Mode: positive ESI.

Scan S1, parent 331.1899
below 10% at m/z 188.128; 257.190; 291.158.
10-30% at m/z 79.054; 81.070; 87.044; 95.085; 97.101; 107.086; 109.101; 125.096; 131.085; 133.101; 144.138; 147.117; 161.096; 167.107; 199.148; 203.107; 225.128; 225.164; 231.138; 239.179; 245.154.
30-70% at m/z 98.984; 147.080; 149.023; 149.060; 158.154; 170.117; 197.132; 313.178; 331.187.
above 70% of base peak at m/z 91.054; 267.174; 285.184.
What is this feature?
Mass differences fit CH2O2 to 285.184, CH2O2 + H2O to 267.174, C5H8O4 to 199.148. By mass alone: 170.117 C9H16NO2+, 167.107 C10H15O2+, 158.154 C9H20NO+, 147.117 C11H15+, 144.138 C8H18NO+, 133.101 C10H13+, 131.085 C10H11+, 125.096 C8H13O+, 109.101 C8H13+, 107.086 C8H11+, 97.101 C7H13+, 95.085 C7H11+, 91.054 C7H7+, 87.044 C4H7O2+, 81.070 C6H9+, 79.054 C6H7+. No confident formula. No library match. tR 9.4 min.

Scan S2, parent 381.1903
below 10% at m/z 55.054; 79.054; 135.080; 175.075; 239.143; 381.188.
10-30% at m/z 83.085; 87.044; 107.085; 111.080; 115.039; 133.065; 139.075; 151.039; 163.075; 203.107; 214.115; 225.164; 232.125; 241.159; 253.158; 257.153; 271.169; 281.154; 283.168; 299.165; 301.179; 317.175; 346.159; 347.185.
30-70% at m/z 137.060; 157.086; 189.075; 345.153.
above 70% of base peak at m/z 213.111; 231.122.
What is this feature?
C20H29O7+; most likely C20H28O7 as [M+H]+. No structure assigned. tR 9.4 min.
Fragment ions: m/z 381.188 C20H29O7+ precursor | m/z 317.175 C19H25O4+ | m/z 301.179 C19H25O3+ | m/z 283.168 C19H23O2+ | m/z 281.154 C19H21O2+ | m/z 271.169 C18H23O2+ | m/z 257.153 C17H21O2+ | m/z 253.158 C18H21O+ | m/z 241.159 C17H21O+ | m/z 239.143 C17H19O+ | m/z 231.122 C11H19O5+ | m/z 225.164 C17H21+ | m/z 213.111 C11H17O4+ | m/z 203.107 C13H15O2+ | m/z 189.075 C8H13O5+ | m/z 175.075 C11H11O2+ | m/z 163.075 C10H11O2+ | m/z 157.086 C8H13O3+ | m/z 151.039 C8H7O3+ | m/z 139.075 C8H11O2+ | m/z 137.060 C8H9O2+ | m/z 135.080 C9H11O+ | m/z 133.065 C9H9O+ | m/z 115.039 C5H7O3+ | m/z 111.080 C7H11O+ | m/z 107.085 C8H11+ | m/z 87.044 C4H7O2+ | m/z 83.085 C6H11+ | m/z 79.054 C6H7+ | m/z 55.054 C4H7+

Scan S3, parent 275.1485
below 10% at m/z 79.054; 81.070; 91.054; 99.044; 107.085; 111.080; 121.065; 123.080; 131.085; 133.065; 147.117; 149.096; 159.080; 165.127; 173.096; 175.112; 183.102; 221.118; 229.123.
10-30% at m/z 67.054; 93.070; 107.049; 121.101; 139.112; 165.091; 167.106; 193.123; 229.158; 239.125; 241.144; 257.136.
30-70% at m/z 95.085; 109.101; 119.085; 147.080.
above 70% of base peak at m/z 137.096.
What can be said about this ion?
A weak lead: MG 10:2;O2, C13H22O6, [M+H]+. tR 9.4 min.
Fragment ions: m/z 221.118 C13H17O3+ | m/z 193.123 C12H17O2+ | m/z 183.102 C10H15O3+ | m/z 175.112 C12H15O+ | m/z 167.106 C10H15O2+ | m/z 165.127 C11H17O+ | m/z 165.091 C10H13O2+ | m/z 159.080 C11H11O+ | m/z 149.096 C10H13O+ | m/z 147.117 C11H15+ | m/z 147.080 C10H11O+ | m/z 139.112 C9H15O+ | m/z 137.096 C9H13O+ | m/z 133.065 C9H9O+ | m/z 131.085 C10H11+ | m/z 121.101 C9H13+ | m/z 121.065 C8H9O+ | m/z 119.085 C9H11+ | m/z 111.080 C7H11O+ | m/z 109.101 C8H13+ | m/z 107.085 C8H11+ | m/z 107.049 C7H7O+ | m/z 99.044 C5H7O2+ | m/z 95.085 C7H11+ | m/z 93.070 C7H9+ | m/z 91.054 C7H7+ | m/z 81.070 C6H9+ | m/z 79.054 C6H7+ | m/z 67.054 C5H7+

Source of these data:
The study covers: Bacteria, Fungi
MS platform: Q Exactive Plus
Extract: 50% methanol soak
Material: wood shavings extract
Method: reverse phase LC-MS/MS, Q Exactive Plus
Dataset: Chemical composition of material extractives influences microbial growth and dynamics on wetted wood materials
